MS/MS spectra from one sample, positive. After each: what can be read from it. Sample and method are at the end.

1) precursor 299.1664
93.073 -- 8, 105.036 -- 12, 107.051 -- 100 "C7H7O+", 119.091 -- 5, 121.070 -- 7
133.066 -- 17 "C9H9O+", 233.076 -- 6
Assignment: Composition C19H23O3+; not identified further. This scan alone may not settle the call. Confidence 0.97. tR 3.9 min.
Possible structures for C19H22O3 [M+H]+ (probability): 1,7-bis(4-hydroxyphenyl)-(6E)-6-hepten-3-ol, Oc1ccc(C=CCCC(O)CCc2ccc(O)cc2)cc1 0.14; Oc1ccc(CCC2CCCC(c3ccc(O)cc3)O2)cc1 0.08; other 0.78

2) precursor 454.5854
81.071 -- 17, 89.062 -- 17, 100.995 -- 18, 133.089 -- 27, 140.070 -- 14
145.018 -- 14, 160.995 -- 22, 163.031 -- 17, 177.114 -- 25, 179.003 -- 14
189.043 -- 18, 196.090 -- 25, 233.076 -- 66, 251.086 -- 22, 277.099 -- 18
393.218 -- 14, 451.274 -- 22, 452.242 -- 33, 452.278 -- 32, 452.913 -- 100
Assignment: Fragments with one fitting formula: 89.062 C4H9O2+, 81.071 C6H9+. Possible markers: 89.062 (polyethylene glycol unit). Formula: undetermined. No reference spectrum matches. tR 4.1 min.

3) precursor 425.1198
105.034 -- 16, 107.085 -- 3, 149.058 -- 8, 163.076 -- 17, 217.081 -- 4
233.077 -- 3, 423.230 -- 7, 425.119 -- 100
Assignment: Candidate ion formulas, none certain: C18H21N2O10+, score 0.20. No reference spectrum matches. tR 5.0 min.

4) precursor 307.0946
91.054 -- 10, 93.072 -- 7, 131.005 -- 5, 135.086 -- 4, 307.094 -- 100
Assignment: Tentative composition C17H16NaO4+. tR 5.5 min.

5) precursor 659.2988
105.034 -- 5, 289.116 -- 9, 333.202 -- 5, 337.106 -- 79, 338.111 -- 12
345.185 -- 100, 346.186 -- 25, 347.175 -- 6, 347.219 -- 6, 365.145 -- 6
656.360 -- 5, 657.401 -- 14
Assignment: Candidate ion formulas, none certain: C35H48O10P+, score 0.08. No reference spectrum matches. tR 6.4 min.

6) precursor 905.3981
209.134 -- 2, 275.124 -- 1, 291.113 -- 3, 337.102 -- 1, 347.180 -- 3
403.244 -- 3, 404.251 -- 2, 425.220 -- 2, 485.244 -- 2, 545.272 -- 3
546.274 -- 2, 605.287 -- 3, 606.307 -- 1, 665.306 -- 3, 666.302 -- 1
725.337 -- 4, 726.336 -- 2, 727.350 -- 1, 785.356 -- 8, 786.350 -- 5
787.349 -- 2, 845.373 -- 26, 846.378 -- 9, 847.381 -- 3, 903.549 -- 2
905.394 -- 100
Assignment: Precursor loses C2H4O2 to 845.373, C6H12O6 to 725.337. Formula: undetermined. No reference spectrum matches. tR 6.4 min.

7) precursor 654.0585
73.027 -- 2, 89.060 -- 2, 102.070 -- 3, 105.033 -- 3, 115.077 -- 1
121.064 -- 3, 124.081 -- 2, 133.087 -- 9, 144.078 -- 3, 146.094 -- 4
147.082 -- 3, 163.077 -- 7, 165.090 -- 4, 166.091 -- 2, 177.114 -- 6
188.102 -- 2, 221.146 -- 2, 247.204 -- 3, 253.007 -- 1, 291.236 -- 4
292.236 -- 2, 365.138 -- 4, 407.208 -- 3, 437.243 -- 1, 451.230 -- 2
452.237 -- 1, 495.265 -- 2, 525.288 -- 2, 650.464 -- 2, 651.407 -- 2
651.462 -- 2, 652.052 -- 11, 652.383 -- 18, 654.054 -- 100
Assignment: Fragments with one fitting formula: 115.077 C6H11O2+, 89.060 C4H9O2+, 73.027 C3H5O2+. Formula: undetermined. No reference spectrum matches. tR 6.7 min.

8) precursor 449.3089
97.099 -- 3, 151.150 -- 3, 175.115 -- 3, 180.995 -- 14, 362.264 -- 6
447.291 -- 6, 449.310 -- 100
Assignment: Fragments with one fitting formula: 151.150 C11H19+. Candidate ion formulas, none certain: C27H45O3S+, score 0.15. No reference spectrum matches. tR 7.9 min.

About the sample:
Species: Homo sapiens
Instrument: maXis
Preparation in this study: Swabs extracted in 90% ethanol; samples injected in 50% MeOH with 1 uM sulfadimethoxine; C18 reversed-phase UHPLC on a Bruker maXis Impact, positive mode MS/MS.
Treatment: after probiotic supplement
Material: rectal swab
Method: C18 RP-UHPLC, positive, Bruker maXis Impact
Clinical group: pregnant
Dataset: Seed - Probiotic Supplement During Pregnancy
